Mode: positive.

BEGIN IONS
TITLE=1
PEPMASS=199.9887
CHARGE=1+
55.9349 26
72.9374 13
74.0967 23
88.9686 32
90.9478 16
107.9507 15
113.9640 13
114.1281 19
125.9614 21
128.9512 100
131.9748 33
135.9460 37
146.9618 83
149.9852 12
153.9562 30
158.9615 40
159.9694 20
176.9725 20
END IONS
Reads as inorganic or metal-containing ion. (p = 0.80). Eluted at 107 s.

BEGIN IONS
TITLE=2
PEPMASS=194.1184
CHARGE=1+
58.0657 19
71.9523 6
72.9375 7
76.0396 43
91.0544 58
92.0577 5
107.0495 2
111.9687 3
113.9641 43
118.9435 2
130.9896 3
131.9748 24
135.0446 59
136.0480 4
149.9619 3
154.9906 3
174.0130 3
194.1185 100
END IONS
Likely formula C11H15NO2 ([M+H]+, ion C11H16NO2+). This scan alone may not settle the call. (p = 0.75). Eluted at 113 s.
Assigned peaks: 58.0657: C3H8N+; 76.0396: C2H6NO2+; 91.0544: C7H7+; 107.0495: C7H7O+ (loss of C4H9NO); 135.0446: C8H7O2+ (loss of C3H9N); 194.1185: C11H16NO2+ (precursor)

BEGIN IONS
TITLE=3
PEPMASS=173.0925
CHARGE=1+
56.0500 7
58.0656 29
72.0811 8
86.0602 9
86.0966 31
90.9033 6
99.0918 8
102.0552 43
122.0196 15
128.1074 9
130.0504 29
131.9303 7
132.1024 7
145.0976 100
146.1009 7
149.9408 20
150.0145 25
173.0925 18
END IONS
Likely formula C7H12N2O3 ([M+H]+, ion C7H13N2O3+). Class: Carboxylic acids and derivatives. (p = 0.82). Eluted at 112 s.
Chance of each structure for C7H12N2O3 [M+H]+: 2-(4-methyl-2-oxopiperazin-1-yl)acetic acid, CN1CCN(CC(=O)O)C(=O)C1, p=0.09; 1,4-dimethyl-5-oxopiperazine-2-carboxylic acid, CN1CC(C(=O)O)N(C)CC1=O, p=0.04; not listed, p=0.87
Assigned peaks: 56.0500: C3H6N+; 58.0656: C3H8N+; 72.0811: C4H10N+; 86.0602: C4H8NO+ (loss of C3H5NO2); 86.0966: C5H12N+ (loss of C2HNO3); 99.0918: C5H11N2+ (loss of C2H2O3); 102.0552: C4H8NO2+ (loss of C3H5NO); 130.0504: C5H8NO3+ (loss of C2H5N); 145.0976: C6H13N2O2+ (loss of CO); 173.0925: C7H13N2O3+ (precursor)

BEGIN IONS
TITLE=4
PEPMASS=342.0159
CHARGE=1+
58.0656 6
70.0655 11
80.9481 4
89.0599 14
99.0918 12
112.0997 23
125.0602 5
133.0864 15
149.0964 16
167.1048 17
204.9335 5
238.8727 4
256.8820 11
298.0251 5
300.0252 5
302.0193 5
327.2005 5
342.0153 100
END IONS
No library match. No confident formula. Precursor loses CO2 to 298.0251. By mass alone: 125.0602 C7H9O2+, 99.0918 C5H11N2+, 89.0599 C4H9O2+, 70.0655 C4H8N+, 58.0656 C3H8N+. Eluted at 108 s.

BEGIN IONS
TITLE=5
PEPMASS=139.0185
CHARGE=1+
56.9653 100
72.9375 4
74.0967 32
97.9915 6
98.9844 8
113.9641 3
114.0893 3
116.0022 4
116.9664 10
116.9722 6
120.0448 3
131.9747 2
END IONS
Reads as inorganic or metal-containing ion. This scan alone may not settle the call. (p = 0.78). Eluted at 109 s.

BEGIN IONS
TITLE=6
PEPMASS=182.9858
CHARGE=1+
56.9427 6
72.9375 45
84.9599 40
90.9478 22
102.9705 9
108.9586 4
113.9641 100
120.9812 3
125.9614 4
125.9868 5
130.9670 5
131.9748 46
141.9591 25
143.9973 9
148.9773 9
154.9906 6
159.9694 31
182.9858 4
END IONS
Reads as inorganic or metal-containing ion. (p = 0.80). Eluted at 111 s.

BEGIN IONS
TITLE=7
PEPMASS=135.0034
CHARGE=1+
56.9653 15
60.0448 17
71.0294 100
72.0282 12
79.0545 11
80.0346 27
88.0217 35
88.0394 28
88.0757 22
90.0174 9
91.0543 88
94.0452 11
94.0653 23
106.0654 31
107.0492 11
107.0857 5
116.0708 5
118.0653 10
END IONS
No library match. No confident formula. Eluted at 107 s.

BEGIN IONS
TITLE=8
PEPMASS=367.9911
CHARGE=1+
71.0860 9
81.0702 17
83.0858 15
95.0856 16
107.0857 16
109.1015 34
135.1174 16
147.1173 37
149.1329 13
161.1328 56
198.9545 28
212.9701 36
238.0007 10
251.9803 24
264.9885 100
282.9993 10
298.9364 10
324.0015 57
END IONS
Reads as metal adduct ion. This scan alone may not settle the call. (p = 0.74). Eluted at 108 s.

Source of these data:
Organism: Mus musculus
Instrument: Q Exactive
Preparation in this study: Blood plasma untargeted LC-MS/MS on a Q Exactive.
Time: 10 weeks
Material: blood plasma
Study: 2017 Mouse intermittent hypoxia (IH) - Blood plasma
Tags: intermittent hypoxia, Blood plasma
MassIVE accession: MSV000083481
